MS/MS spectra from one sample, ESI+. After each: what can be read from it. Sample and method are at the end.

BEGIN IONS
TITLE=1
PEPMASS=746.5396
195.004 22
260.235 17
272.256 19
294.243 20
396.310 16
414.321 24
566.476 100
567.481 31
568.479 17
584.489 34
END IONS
Precursor loses C6H10O5 to 584.489, C6H12O6 to 566.476. It comes off at 8.6 min.

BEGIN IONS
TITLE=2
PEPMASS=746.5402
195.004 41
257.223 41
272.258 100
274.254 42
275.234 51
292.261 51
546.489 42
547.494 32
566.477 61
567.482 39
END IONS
Best ion formula, uncertain: C40H76NO11+. This ion alone may not settle the call. It comes off at 8.6 min.

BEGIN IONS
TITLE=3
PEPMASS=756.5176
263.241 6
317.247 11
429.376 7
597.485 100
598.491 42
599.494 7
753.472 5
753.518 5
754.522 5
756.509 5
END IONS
Best ion formula, uncertain: C41H75NO9P+. Estimated probability 0.88. It comes off at 8.7 min.
Peak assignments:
- 756.509 C41H75NO9P+ (precursor)
- 317.247 C21H33O2+

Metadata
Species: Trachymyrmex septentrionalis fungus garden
Mass spectrometer: maXis
Study design: Fungus garden samples from the ant Trachymyrmex septentrionalis were collected at several sites and extracted for untargeted LC-MS/MS. The data serve as a test set for the Network Annotation Propagation tool, with no experimental comparison.
Run details: method: C18 reversed phase, ESI, maXis Q-TOF; material: fungus garden; extract: dichloromethane/methanol
Data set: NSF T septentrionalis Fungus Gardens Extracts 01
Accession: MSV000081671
